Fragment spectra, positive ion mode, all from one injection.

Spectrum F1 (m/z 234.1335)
ABUNDANT [>40%] | 87.045 [C4H7O2+]
LESS ABUNDANT [10-40%] | 174.112 [C8H16NO3+ (loss of C2H4O2)] 234.133 [C10H20NO5+ (precursor)]
LOW ABUNDANCE [<10%] | 91.055 [C7H7+] 189.074 88.076
-> [M+H]+ of C10H19NO5; best candidate, uncertain: 2-[2-acetyloxyethyl(2-hydroxyethyl)amino]ethyl acetate, CC(=O)OCCN(CCO)CCOC(C)=O. Confidence 0.64. Elutes at 123 s.
Ranked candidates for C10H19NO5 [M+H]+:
2-[2-acetyloxyethyl(2-hydroxyethyl)amino]ethyl acetate, CC(=O)OCCN(CCO)CCOC(C)=O (64%)
not listed (36%)

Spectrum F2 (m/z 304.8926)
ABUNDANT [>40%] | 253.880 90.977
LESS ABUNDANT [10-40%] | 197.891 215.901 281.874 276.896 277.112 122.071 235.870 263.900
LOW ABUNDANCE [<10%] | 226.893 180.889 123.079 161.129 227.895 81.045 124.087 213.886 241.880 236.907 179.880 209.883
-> Likely inorganic or metal-containing ion. Confidence 0.80. Elutes at 126 s.

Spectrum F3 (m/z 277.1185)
ABUNDANT [>40%] | 277.118 [C14H17N2O4+ (precursor)] 136.076 [C8H10NO+] 253.881
LESS ABUNDANT [10-40%] | 86.061 [C4H8NO+] 197.891 107.049 [C7H7O+] 215.902 171.076 [C7H11N2O3+] 114.055 [C5H8NO2+]
LOW ABUNDANCE [<10%] | 87.045 [C4H7O2+] 235.870 152.071 [C8H10NO2+] 259.113 147.044 [C9H7O2+] 180.889 249.123 [C13H17N2O3+ (loss of CO)] 119.050 [C8H7O+] 170.069 230.957 212.946 90.977 213.886
-> Tentatively cyclo(3-Hydroxy-Pro-Tyr), O=C1NC(Cc2ccc(O)cc2)C(=O)N2CC(O)CC12 or a related isomer (C14H16N2O4, [M+H]+). Confidence 0.62. Elutes at 130 s.
Ranked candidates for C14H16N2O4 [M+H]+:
cyclo(3-Hydroxy-Pro-Tyr), O=C1NC(Cc2ccc(O)cc2)C(=O)N2CC(O)CC12 (62%)
not listed (38%)

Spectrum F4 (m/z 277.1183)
ABUNDANT [>40%] | 277.118 [C14H17N2O4+ (precursor)] 136.076 [C8H10NO+]
LESS ABUNDANT [10-40%] | 86.061 [C4H8NO+] 253.880 107.049 [C7H7O+] 197.891 114.055 [C5H8NO2+] 171.076 [C7H11N2O3+]
LOW ABUNDANCE [<10%] | 215.902 147.044 [C9H7O2+] 87.044 [C4H7O2+] 249.123 [C13H17N2O3+ (loss of CO)] 180.888 152.070 [C8H10NO2+] 91.054 [C7H7+] 235.870 170.069 90.977 212.947 259.112 230.957 88.048
-> Tentatively cyclo(3-Hydroxy-Pro-Tyr), O=C1NC(Cc2ccc(O)cc2)C(=O)N2CC(O)CC12 or a related isomer (C14H16N2O4, [M+H]+). Confidence 0.63. Elutes at 125 s.
Ranked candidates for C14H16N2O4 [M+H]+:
cyclo(3-Hydroxy-Pro-Tyr), O=C1NC(Cc2ccc(O)cc2)C(=O)N2CC(O)CC12 (63%)
not listed (37%)

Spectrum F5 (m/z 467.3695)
ABUNDANT [>40%] | 218.175 [C11H24NO3+] 276.217 [C14H30NO4+] 467.369 [C23H51N2O7+ (precursor)]
LESS ABUNDANT [10-40%] | 142.123 [C8H16NO+]
LOW ABUNDANCE [<10%] | 84.081 [C5H10N+] 160.133 [C8H18NO2+] 305.683 90.977 124.112 102.092 200.164 444.244
-> Ion formula probably C23H51N2O7+. Confidence 0.66. Elutes at 141 s.

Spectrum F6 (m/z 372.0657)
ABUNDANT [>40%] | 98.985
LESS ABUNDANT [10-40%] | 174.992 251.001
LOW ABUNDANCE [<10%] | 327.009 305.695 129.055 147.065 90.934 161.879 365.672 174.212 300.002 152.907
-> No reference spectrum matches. Ranked ion formulas (unconfirmed): C9H20NNaO11P+, score 0.09. Fragments with one fitting formula: 129.055 C6H9O3+. Elutes at 141 s.

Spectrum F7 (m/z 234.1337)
ABUNDANT [>40%] | 87.045 [C4H7O2+] 234.134 [C10H20NO5+ (precursor)]
LESS ABUNDANT [10-40%] | 174.112 [C8H16NO3+ (loss of C2H4O2)]
LOW ABUNDANCE [<10%] | 164.093 189.074 91.055 [C7H7+] 88.076 [C4H10NO+]
-> [M+H]+ of C10H19NO5; best candidate, uncertain: 2-[2-acetyloxyethyl(2-hydroxyethyl)amino]ethyl acetate, CC(=O)OCCN(CCO)CCOC(C)=O. Confidence 0.63. Elutes at 133 s.
Ranked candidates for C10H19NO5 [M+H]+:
2-[2-acetyloxyethyl(2-hydroxyethyl)amino]ethyl acetate, CC(=O)OCCN(CCO)CCOC(C)=O (63%)
not listed (37%)

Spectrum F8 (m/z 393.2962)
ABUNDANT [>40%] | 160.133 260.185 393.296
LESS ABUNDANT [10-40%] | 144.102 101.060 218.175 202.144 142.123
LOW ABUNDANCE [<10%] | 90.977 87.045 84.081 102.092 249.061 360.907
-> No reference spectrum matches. Ranked ion formulas (unconfirmed): C19H41N2O6+, score 0.75. If C19H41N2O6+: assigned ions: 260.185 C13H26NO4+, 218.175 C11H24NO3+, 202.144 C10H20NO3+, 160.133 C8H18NO2+, 144.102 C7H14NO2+, 142.123 C8H16NO+, 101.060 C5H9O2+, 87.045 C4H7O2+. Elutes at 140 s.

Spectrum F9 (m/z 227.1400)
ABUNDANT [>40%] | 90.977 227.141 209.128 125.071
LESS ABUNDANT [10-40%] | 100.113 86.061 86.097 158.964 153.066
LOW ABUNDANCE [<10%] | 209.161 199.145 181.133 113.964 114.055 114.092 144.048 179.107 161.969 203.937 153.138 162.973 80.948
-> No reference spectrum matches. Formula: undetermined. Mass differences fit H2O to 209.128. Fragments with one fitting formula: 153.066 C7H9N2O2+, 125.071 C6H9N2O+, 100.113 C6H14N+, 86.097 C5H12N+, 86.061 C4H8NO+. Often a marker: 86.097 (leucine or isoleucine immonium); isomers are possible. Elutes at 147 s.

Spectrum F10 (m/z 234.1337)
ABUNDANT [>40%] | 87.045 [C4H7O2+] 234.134 [C10H20NO5+ (precursor)]
LESS ABUNDANT [10-40%] | 174.112 [C8H16NO3+ (loss of C2H4O2)] 164.093 189.074
LOW ABUNDANCE [<10%] | 161.042 130.086 129.115 88.076 188.071
-> [M+H]+ of C10H19NO5; best candidate, uncertain: 2-[2-acetyloxyethyl(2-hydroxyethyl)amino]ethyl acetate, CC(=O)OCCN(CCO)CCOC(C)=O. Confidence 0.62. Elutes at 138 s.
Ranked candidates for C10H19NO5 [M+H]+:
2-[2-acetyloxyethyl(2-hydroxyethyl)amino]ethyl acetate, CC(=O)OCCN(CCO)CCOC(C)=O (62%)
not listed (38%)

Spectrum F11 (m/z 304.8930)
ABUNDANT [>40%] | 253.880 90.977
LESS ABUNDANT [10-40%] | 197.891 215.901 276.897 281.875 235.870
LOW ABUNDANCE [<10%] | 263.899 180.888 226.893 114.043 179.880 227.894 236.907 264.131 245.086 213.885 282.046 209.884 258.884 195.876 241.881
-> Likely inorganic or metal-containing ion. Confidence 0.80. Elutes at 142 s.

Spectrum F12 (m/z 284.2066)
ABUNDANT [>40%] | 239.149 [C10H23O6+ (loss of C2H7N)] 133.086 [C6H13O3+] 89.060 [C4H9O2+]
LESS ABUNDANT [10-40%] | 130.065
LOW ABUNDANCE [<10%] | 261.017 216.063 177.112 217.027 195.122 284.205 [C12H30NO6+ (precursor)]
-> [M+NH4]+ of C12H26O6; best candidate, uncertain: 3,6,9,12,15-Pentaoxaheptadecan-1-ol, CCOCCOCCOCCOCCOCCO. Confidence 0.53. Elutes at 120 s.
Ranked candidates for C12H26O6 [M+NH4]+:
3,6,9,12,15-Pentaoxaheptadecan-1-ol, CCOCCOCCOCCOCCOCCO (53%)
not listed (47%)

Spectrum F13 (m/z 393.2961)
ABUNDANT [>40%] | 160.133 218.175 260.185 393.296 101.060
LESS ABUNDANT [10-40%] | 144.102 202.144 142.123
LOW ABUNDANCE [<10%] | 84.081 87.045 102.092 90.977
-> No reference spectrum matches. Ranked ion formulas (unconfirmed): C19H41N2O6+, score 0.76. If C19H41N2O6+: fragments: 260.185 C13H26NO4+, 218.175 C11H24NO3+, 202.144 C10H20NO3+, 160.133 C8H18NO2+, 144.102 C7H14NO2+, 142.123 C8H16NO+, 101.060 C5H9O2+, 87.045 C4H7O2+, 84.081 C5H10N+. Elutes at 145 s.

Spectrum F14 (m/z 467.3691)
ABUNDANT [>40%] | 218.175 [C11H24NO3+] 276.217 [C14H30NO4+] 467.369 [C23H51N2O7+ (precursor)]
LESS ABUNDANT [10-40%] | 142.123 [C8H16NO+]
LOW ABUNDANCE [<10%] | 160.133 [C8H18NO2+] 84.081 [C5H10N+] 102.092 334.260 200.165 124.112
-> Ion formula probably C23H51N2O7+. Confidence 0.66. Elutes at 146 s.

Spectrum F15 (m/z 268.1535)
ABUNDANT [>40%] | 132.102 [C6H14NO2+] 163.075 [C10H11O2+] 268.153 [C14H22NO4+ (precursor)]
LESS ABUNDANT [10-40%] | 209.128 226.155 91.055 [C7H7+] 114.092 [C6H12NO+]
LOW ABUNDANCE [<10%] | 88.076 [C4H10NO+] 84.081 125.071
-> [M+H]+ of C14H21NO4; best candidate, uncertain: 2-[bis(2-hydroxyethyl)amino]ethyl 2-phenylacetate, O=C(Cc1ccccc1)OCCN(CCO)CCO. Confidence 0.68. Elutes at 141 s.
Ranked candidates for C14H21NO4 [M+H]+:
2-[bis(2-hydroxyethyl)amino]ethyl 2-phenylacetate, O=C(Cc1ccccc1)OCCN(CCO)CCO (68%)
not listed (32%)

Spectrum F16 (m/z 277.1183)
ABUNDANT [>40%] | 277.118 [C14H17N2O4+ (precursor)] 136.076 [C8H10NO+]
LESS ABUNDANT [10-40%] | 86.061 [C4H8NO+] 253.880 197.891 107.049 [C7H7O+] 171.076 [C7H11N2O3+] 215.901
LOW ABUNDANCE [<10%] | 249.124 [C13H17N2O3+ (loss of CO)] 114.055 [C5H8NO2+] 87.045 [C4H7O2+] 231.113 [C13H15N2O2+ (loss of CH2O2)] 147.044 [C9H7O2+] 152.071 [C8H10NO2+] 235.870 212.946 88.048 230.957 125.071 91.055 180.889 90.977
-> Tentatively cyclo(3-Hydroxy-Pro-Tyr), O=C1NC(Cc2ccc(O)cc2)C(=O)N2CC(O)CC12 or a related isomer (C14H16N2O4, [M+H]+). Class: Carboxylic acids and derivatives. Confidence 0.63. Elutes at 120 s.
Ranked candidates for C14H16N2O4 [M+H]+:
cyclo(3-Hydroxy-Pro-Tyr), O=C1NC(Cc2ccc(O)cc2)C(=O)N2CC(O)CC12 (63%)
not listed (37%)

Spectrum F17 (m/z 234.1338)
ABUNDANT [>40%] | 87.045 [C4H7O2+]
LESS ABUNDANT [10-40%] | 234.134 [C10H20NO5+ (precursor)] 174.112 [C8H16NO3+ (loss of C2H4O2)]
LOW ABUNDANCE [<10%] | 91.055 [C7H7+] 164.093 189.074 88.076
-> [M+H]+ of C10H19NO5; best candidate, uncertain: 2-[2-acetyloxyethyl(2-hydroxyethyl)amino]ethyl acetate, CC(=O)OCCN(CCO)CCOC(C)=O. Confidence 0.64. Elutes at 128 s.
Ranked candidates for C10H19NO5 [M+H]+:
2-[2-acetyloxyethyl(2-hydroxyethyl)amino]ethyl acetate, CC(=O)OCCN(CCO)CCOC(C)=O (64%)
not listed (36%)

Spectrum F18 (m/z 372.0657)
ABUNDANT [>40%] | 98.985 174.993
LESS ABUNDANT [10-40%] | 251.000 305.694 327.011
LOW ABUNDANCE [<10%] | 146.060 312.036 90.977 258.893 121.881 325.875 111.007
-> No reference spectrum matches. Ranked ion formulas (unconfirmed): C15H19NO6PS+, score 0.19. Elutes at 148 s.

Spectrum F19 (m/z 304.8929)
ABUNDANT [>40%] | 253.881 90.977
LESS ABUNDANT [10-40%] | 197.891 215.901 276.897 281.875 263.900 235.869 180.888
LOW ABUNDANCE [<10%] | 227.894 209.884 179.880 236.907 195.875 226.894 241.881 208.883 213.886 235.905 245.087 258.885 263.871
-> Likely inorganic or metal-containing ion. Confidence 0.80. Elutes at 147 s.

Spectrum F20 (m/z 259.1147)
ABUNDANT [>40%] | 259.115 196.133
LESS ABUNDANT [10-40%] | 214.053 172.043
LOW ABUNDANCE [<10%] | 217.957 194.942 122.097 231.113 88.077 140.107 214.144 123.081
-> Ion formula probably C10H20NaO6+. Another ion of the same compound would help confirm this. Elutes at 123 s.

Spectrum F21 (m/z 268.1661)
ABUNDANT [>40%] | 209.128 [C11H17N2O2+ (loss of C2H5NO)] 132.102 [C6H14NO2+] 268.166 [C13H22N3O3+ (precursor)] 163.075 [C10H11O2+]
LESS ABUNDANT [10-40%] | 226.155 [C11H20N3O2+ (loss of C2H2O)]
LOW ABUNDANCE [<10%] | 125.071 [C6H9N2O+] 91.055 [C7H7+] 84.081 [C5H10N+] 114.091 [C6H12NO+] 126.092 [C7H12NO+] 88.076 [C4H10NO+] 181.133 90.977 227.139 250.155
-> Ion formula probably C13H22N3O3+. Another ion of the same compound would help confirm this. Confidence 0.82. Elutes at 144 s.

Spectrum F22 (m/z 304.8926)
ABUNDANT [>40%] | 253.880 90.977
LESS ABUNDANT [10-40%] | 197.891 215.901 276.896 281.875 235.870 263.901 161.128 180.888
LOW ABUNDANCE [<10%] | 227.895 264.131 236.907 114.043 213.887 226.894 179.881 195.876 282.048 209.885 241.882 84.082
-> Likely inorganic or metal-containing ion. Confidence 0.80. Elutes at 136 s.

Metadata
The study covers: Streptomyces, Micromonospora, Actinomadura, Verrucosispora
Instrument: Q Exactive
Strain: PTE-017
Time: 7 days
Medium: medium A1
Method: Q Exactive, C18, positive mode
Material: bacterial culture crude extract
Extract: ethyl acetate
Study: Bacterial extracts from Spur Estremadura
